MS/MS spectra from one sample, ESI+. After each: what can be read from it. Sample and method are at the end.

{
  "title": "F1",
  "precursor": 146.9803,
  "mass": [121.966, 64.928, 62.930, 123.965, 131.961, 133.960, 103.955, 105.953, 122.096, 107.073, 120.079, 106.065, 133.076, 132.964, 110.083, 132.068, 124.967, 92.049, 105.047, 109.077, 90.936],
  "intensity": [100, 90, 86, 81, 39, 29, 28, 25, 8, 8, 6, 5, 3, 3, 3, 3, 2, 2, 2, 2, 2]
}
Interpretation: Likely inorganic or metal-containing ion. (p = 0.80). Retention 789 s.

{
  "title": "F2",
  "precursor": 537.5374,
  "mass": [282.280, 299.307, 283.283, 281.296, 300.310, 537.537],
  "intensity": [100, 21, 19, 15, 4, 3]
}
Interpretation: [M+H]+ of C34H68N2O2; a weak lead is N-[2-(hexadecanoylamino)ethyl]hexadecanamide, CCCCCCCCCCCCCCCC(=O)NCCNC(=O)CCCCCCCCCCCCCCC or something close to it. Likely class: Fatty Acyls. (p = 0.68). Retention 722 s.
Candidates for C34H68N2O2 [M+H]+, with the chance of each: N-[2-(hexadecanoylamino)ethyl]hexadecanamide, CCCCCCCCCCCCCCCC(=O)NCCNC(=O)CCCCCCCCCCCCCCC 68% | none of these 32%
Peak assignments: 537.537 = C34H69N2O2+ (precursor) | 299.307 = C18H39N2O+ | 282.280 = C18H36NO+ | 281.296 = C18H37N2+

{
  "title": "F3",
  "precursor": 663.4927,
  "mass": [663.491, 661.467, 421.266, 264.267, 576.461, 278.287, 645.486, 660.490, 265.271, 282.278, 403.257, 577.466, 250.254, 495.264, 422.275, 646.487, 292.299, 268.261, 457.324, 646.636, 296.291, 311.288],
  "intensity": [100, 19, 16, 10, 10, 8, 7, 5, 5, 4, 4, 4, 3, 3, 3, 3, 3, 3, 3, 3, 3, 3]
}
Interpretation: C36H68N2NaO7+; most likely C36H68N2O7 as [M+Na]+. No structure assigned. A better scan would help confirm this. (p = 0.74). Retention 641 s.
Candidates for C36H68N2O7 [M+Na]+, with the chance of each: CC(C)CCCCCCCCCCCC(=O)OC(CCCCCCCCCCC(C)C)CC(=O)NCC(=O)NC(CO)C(=O)O 13% | Topostin D (D640), CCCCCCCCCCCCCC(CC(=O)NCC(=O)NC(CO)C(=O)O)OC(=O)CCCCCCCCCCCC(C)C 8% | NAGlySer 15:0/16:0, CCCCCCCCCCCCCCC(=O)OC(CCCCCCCC)CCCCCCC(=O)NCC(=O)NC(CO)C(=O)O 4% | none of these 75%
Peak assignments: 663.491 = C36H68N2NaO7+ (precursor) | 645.486 = C36H66N2NaO6+ loss of H2O | 457.324 = C22H46N2NaO6+ | 421.266 = C21H38N2NaO5+ | 403.257 = C21H36N2NaO4+ | 282.278 = C18H36NO+ | 278.287 = C19H36N+ | 264.267 = C16H35NNa+

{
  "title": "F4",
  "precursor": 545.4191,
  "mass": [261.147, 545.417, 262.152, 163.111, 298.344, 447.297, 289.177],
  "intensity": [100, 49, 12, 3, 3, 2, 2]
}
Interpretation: Tentative composition C32H58NaO5+. (p = 0.80). Retention 624 s.
Peak assignments: 545.417 = C32H58NaO5+ (precursor) | 261.147 = C14H22NaO3+

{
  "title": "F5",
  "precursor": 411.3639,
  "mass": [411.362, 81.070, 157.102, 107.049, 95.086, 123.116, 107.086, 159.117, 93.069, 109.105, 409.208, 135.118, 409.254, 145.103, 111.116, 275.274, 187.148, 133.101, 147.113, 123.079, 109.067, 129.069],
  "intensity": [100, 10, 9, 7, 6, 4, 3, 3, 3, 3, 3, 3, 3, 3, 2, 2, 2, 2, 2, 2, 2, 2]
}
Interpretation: Tentative composition C29H47O+. (p = 0.75). Retention 640 s.
Peak assignments: 411.362 = C29H47O+ (precursor) | 275.274 = C20H35+ | 187.148 = C14H19+ | 159.117 = C12H15+ | 157.102 = C12H13+ | 135.118 = C10H15+ | 133.101 = C10H13+ | 129.069 = C10H9+ | 123.116 = C9H15+ | 111.116 = C8H15+ | 109.067 = C7H9O+ | 107.086 = C8H11+ | 107.049 = C7H7O+ | 95.086 = C7H11+ | 93.069 = C7H9+ | 81.070 = C6H9+

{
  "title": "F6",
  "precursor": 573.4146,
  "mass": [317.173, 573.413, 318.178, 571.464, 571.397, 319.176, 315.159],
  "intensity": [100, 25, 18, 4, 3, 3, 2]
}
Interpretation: C33H58NaO6+; most likely C33H58O6 as [M+Na]+. No structure assigned. (p = 0.90). Retention 609 s.
Peak assignments: 573.413 = C33H58NaO6+ (precursor) | 317.173 = C17H26NaO4+

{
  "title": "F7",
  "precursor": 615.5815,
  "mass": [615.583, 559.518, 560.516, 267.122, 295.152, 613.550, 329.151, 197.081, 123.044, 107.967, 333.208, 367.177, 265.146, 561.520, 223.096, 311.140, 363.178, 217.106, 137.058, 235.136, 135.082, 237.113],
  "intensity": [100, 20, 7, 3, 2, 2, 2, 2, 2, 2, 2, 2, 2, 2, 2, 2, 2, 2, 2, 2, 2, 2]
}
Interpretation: Tentative composition C38H76N2NaO2+. This ion alone may not settle the call. (p = 0.60). Retention 721 s.
Peak assignments: 615.583 = C38H76N2NaO2+ (precursor) | 559.518 = C34H68N2NaO2+ loss of C4H8 | 137.058 = C6H10NaO2+ | 135.082 = C9H11O+ | 123.044 = C7H7O2+

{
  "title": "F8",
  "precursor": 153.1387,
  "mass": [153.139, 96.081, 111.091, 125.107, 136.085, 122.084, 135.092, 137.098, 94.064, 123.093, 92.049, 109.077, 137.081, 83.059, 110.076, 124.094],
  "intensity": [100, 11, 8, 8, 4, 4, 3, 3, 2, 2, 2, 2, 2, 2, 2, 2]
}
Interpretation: Composition C9H17N2+; not identified further. A better scan would help confirm this. Retention 788 s.

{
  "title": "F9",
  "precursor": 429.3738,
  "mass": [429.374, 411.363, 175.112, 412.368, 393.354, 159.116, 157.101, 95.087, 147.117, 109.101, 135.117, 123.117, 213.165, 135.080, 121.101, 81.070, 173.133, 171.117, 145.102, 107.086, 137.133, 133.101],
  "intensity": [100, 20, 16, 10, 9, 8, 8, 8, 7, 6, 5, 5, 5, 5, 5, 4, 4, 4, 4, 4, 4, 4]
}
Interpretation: [M+H]+ of C29H48O2; a weak lead is CCC(CCC(C)C1CCC2C3C(=O)C=C4CC(O)CCC4(C)C3CCC12C)C(C)C or something close to it. Likely class: Steroids and steroid derivatives. (p = 0.50). Retention 598 s.
Candidates for C29H48O2 [M+H]+, with the chance of each: CCC(CCC(C)C1CCC2C3C(=O)C=C4CC(O)CCC4(C)C3CCC12C)C(C)C 24% | 6alpha-hydroxystigmast-4-en-3-one, CCC(CCC(C)C1CCC2C3CC(O)C4=CC(=O)CCC4(C)C3CCC12C)C(C)C 10% | CCC(CCC(C)C1CCC2C3C(C=O)=C4CC(O)CCC4(C)C3CCC12C)C(C)C 5% | none of these 61%
Peak assignments: 429.374 = C29H49O2+ (precursor) | 411.363 = C29H47O+ loss of H2O | 393.354 = C29H45+ loss of 2 H2O | 213.165 = C16H21+ | 175.112 = C12H15O+ | 173.133 = C13H17+ | 171.117 = C13H15+ | 159.116 = C12H15+ | 157.101 = C12H13+ | 147.117 = C11H15+ | 145.102 = C11H13+ | 137.133 = C10H17+ | 135.117 = C10H15+ | 135.080 = C9H11O+ | 133.101 = C10H13+ | 123.117 = C9H15+ | 121.101 = C9H13+ | 109.101 = C8H13+ | 107.086 = C8H11+ | 95.087 = C7H11+ | 81.070 = C6H9+

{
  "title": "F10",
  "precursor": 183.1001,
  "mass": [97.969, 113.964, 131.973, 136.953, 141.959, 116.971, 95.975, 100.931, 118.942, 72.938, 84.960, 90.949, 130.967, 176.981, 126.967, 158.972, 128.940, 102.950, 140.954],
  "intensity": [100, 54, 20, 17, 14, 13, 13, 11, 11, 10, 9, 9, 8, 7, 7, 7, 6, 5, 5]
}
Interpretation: Likely inorganic or metal-containing ion. (p = 0.80). Retention 821 s.

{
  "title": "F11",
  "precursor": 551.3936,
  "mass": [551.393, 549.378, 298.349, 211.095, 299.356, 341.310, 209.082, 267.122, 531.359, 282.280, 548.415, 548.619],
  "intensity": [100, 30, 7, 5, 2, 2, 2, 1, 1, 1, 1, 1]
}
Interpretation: Tentative composition C30H56NaO7+. Retention 579 s.

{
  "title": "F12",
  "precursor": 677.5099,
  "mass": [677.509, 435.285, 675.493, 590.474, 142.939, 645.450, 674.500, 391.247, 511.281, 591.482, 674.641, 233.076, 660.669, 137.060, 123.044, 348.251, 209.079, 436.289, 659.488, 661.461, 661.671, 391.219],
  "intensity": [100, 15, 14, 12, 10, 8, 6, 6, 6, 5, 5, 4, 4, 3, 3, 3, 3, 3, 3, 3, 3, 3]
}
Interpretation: Composition C37H70N2NaO7+; not identified further. A better scan would help confirm this. Retention 650 s.

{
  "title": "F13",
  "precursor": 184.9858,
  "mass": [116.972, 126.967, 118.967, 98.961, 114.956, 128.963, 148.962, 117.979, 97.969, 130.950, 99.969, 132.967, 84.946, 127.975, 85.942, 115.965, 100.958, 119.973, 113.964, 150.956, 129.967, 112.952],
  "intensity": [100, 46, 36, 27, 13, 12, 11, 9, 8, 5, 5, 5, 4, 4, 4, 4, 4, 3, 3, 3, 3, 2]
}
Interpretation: Likely inorganic or metal-containing ion. (p = 0.80). Retention 794 s.

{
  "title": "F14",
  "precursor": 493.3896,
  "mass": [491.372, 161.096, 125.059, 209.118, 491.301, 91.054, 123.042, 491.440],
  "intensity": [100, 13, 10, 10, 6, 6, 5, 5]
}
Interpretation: Formula candidates: C28H54NaO5+ (84% of fragment height). Retention 603 s.

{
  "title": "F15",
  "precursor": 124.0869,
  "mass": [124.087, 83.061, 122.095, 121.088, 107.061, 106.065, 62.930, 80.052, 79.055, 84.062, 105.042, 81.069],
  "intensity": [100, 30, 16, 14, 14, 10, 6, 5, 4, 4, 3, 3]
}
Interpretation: Composition C6H10N3+; not identified further. Retention 789 s.

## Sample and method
Species: Homo sapiens
MS platform: maXis
Preparation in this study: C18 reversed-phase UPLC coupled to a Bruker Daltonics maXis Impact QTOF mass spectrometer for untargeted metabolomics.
Method: C18 RP-UPLC, Bruker maXis Impact
Data set: ONR Fecal match - ONR Plasma match
